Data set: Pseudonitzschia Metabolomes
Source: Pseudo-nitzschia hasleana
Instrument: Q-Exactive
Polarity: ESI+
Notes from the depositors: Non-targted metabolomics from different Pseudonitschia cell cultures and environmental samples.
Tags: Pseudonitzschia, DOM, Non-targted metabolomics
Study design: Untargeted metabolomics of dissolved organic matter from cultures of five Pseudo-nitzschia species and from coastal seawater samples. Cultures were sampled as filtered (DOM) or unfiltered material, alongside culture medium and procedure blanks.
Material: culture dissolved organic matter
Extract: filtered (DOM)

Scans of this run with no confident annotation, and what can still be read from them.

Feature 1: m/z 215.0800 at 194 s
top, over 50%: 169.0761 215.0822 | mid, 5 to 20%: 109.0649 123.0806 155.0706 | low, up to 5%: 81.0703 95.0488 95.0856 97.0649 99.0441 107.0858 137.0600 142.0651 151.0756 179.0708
Ion C12H11N2O2+, likely [M+H]+ of C12H10N2O2; structure open. (p = 0.82)

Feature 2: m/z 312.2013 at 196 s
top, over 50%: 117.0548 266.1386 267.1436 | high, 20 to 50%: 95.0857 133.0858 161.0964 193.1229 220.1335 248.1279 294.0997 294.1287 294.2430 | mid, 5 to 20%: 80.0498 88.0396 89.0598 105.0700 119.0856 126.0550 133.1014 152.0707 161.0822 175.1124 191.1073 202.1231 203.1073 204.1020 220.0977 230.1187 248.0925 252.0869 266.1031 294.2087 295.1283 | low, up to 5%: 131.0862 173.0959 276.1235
Precursor loses C2H7N to 267.1436. Ion C13H30NO7+, likely [M+NH4]+ of C13H26O7; structure open. (p = 0.98).
Structure candidates for C13H26O7 [M+NH4]+, most likely first: CCOCCOCCOCCOCCOCC(=O)OC, p=0.11 | not listed, p=0.89

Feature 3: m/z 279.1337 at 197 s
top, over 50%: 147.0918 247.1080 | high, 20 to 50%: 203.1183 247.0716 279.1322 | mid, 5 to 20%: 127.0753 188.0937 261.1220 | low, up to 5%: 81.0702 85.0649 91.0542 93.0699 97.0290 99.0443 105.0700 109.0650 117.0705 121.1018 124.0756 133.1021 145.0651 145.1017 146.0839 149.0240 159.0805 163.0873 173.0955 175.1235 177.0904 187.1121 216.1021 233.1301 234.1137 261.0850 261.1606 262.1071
Precursor loses CH4O to 247.1080, C5H8O4 to 147.0918. Tentatively alpha-ribazole, Cc1cc2ncn(C3OC(CO)C(O)C3O)c2cc1C (C14H18N2O4, [M+H]+). (p = 0.67).
Structure candidates for C14H18N2O4 [M+H]+, most likely first: alpha-ribazole, Cc1cc2ncn(C3OC(CO)C(O)C3O)c2cc1C, p=0.67 | not listed, p=0.33

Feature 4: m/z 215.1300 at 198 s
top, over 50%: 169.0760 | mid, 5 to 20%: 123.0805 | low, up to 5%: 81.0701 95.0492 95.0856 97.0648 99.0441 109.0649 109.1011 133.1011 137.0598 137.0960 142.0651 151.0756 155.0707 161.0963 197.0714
Tentative formulas, best first: C12H15N4+ 0.23.

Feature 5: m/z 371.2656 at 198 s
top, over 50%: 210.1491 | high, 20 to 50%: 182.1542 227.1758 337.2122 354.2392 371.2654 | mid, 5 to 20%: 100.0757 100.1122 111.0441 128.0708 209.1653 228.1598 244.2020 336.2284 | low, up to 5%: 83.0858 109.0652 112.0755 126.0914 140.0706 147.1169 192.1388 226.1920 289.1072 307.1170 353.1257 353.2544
Precursor loses NH3 to 354.2392. Likely N'-[6-[(6-amino-6-oxohexanoyl)amino]hexyl]hexanediamide, NC(=O)CCCCC(=O)NCCCCCCNC(=O)CCCCC(N)=O (C18H34N4O4, [M+H]+). (p = 0.76).
Structure candidates for C18H34N4O4 [M+H]+, most likely first: N'-[6-[(6-amino-6-oxohexanoyl)amino]hexyl]hexanediamide, NC(=O)CCCCC(=O)NCCCCCCNC(=O)CCCCC(N)=O, p=0.76 | not listed, p=0.24

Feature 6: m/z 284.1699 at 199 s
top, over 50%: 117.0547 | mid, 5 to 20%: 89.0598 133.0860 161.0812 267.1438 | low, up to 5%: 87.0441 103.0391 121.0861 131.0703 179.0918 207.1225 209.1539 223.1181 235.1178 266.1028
Precursor loses NH3 to 267.1438. Tentatively COC(=O)COCCOCCOCCOCCO (C11H22O7, [M+NH4]+). (p = 0.69).
Structure candidates for C11H22O7 [M+NH4]+, most likely first: COC(=O)COCCOCCOCCOCCO, p=0.69 | not listed, p=0.31

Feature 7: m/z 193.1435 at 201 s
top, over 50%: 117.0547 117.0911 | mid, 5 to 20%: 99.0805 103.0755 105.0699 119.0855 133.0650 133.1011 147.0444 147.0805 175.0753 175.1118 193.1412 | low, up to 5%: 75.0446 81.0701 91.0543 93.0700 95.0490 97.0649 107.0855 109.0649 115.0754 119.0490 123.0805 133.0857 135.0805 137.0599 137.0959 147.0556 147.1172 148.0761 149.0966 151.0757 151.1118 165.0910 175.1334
Ion C9H21O4+, likely [M+H]+ of C9H20O4; structure open.

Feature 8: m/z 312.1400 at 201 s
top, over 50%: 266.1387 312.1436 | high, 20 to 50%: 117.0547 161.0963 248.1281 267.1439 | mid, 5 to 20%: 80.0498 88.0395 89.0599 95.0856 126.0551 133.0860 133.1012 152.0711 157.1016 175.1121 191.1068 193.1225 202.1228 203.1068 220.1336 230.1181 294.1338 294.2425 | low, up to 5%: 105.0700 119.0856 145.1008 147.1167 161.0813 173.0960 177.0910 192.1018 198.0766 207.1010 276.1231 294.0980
Fragments with one fitting formula: 152.0711 C8H10NO2+, 133.1012 C10H13+, 133.0860 C6H13O3+, 126.0551 C6H8NO2+, 117.0547 C5H9O3+, 95.0856 C7H11+, 88.0395 C3H6NO2+, 80.0498 C5H6N+.

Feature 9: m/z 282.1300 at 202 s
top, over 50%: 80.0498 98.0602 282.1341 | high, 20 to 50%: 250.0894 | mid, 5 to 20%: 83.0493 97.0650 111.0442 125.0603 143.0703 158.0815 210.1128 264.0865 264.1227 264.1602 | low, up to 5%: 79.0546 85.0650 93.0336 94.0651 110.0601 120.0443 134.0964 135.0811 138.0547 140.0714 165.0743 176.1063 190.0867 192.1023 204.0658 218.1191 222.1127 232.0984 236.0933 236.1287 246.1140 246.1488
Fragments with one fitting formula: 158.0815 C7H12NO3+, 143.0703 C7H11O3+, 125.0603 C7H9O2+, 111.0442 C6H7O2+, 98.0602 C5H8NO+, 97.0650 C6H9O+, 83.0493 C5H7O+, 80.0498 C5H6N+.

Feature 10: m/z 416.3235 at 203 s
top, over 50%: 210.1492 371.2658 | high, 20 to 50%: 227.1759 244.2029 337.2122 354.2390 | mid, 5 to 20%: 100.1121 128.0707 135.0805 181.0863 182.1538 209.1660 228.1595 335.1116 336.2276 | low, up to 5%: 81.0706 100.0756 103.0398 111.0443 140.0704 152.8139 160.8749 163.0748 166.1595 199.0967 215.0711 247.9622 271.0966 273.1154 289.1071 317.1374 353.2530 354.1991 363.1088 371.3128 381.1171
Precursor loses C2H7N to 371.2658. Fragments with one fitting formula: 135.0805 C9H11O+, 128.0707 C6H10NO2+, 100.1121 C6H14N+.

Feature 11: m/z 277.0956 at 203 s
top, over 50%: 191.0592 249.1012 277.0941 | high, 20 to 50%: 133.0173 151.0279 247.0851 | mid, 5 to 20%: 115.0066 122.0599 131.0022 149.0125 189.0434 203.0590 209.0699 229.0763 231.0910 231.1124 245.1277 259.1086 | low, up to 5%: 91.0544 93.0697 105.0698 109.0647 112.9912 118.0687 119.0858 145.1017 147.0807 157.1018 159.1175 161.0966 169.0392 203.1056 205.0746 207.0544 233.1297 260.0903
Reads as calcium adduct ion (CaC10H21O6+). (p = 0.94)

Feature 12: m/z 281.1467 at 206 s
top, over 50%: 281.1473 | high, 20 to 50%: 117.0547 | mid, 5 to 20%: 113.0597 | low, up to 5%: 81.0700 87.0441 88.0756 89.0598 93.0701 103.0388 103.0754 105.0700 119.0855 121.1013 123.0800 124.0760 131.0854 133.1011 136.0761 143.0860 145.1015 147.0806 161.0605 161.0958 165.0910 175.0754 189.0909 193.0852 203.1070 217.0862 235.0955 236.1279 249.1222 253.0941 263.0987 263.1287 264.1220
Best ion formula, uncertain: C12H22N2NaO4+. Another ion of the same compound would help confirm this. (p = 0.81)

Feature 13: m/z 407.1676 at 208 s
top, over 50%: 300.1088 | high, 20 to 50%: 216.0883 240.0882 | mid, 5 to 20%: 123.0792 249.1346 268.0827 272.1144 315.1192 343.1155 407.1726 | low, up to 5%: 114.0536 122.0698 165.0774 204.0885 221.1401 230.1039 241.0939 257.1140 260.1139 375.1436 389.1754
Unknown.

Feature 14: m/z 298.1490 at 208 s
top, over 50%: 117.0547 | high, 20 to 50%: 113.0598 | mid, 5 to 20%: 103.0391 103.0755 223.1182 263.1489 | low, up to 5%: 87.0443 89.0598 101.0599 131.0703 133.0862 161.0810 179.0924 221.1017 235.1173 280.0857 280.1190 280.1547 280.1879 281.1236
Tentatively COC(=O)COCCOCCOCCOCC(=O)O (C11H20O8, [M+NH4]+). (p = 0.55).
Structure candidates for C11H20O8 [M+NH4]+, most likely first: COC(=O)COCCOCCOCCOCC(=O)O, p=0.55 | not listed, p=0.45

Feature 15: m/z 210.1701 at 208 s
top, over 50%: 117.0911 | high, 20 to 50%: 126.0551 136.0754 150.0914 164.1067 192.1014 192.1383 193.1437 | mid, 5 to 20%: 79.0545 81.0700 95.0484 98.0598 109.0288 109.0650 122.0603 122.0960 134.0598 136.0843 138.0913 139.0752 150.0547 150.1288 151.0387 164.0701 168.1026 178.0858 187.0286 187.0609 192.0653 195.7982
Precursor loses NH3 to 193.1437. Ion formula C9H24NO4+; adduct and structure open. This scan alone may not settle the call.

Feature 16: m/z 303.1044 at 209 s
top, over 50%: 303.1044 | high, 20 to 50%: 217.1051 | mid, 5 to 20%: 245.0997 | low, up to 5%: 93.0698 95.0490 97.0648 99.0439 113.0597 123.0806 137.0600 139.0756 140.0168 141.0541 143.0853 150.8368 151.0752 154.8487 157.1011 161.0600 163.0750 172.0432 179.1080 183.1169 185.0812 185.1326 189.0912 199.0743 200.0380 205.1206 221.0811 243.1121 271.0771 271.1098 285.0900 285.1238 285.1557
Precursor loses C3H2O3 to 217.1051. Fragments with one fitting formula: 157.1011 C12H13+, 123.0806 C8H11O+, 97.0648 C6H9O+. Tentative formulas, best first: C11H20NaO8+ 0.12.
